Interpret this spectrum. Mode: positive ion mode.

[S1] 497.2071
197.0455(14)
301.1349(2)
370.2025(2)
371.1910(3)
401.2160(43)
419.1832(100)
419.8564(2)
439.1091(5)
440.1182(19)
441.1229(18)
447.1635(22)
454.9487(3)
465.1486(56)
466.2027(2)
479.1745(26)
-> Tentative composition C25H30ClN6O3+. A better scan would help confirm this. Some main peaks are unassigned, so the spectrum may be mixed. Eluted at 260 s.

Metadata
Source: Homo sapiens
Instrument: LTQ Velos ETD
Clinical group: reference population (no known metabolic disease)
Material: cerebrospinal fluid
Method: lipidomics LC-MS/MS positive mode
Title: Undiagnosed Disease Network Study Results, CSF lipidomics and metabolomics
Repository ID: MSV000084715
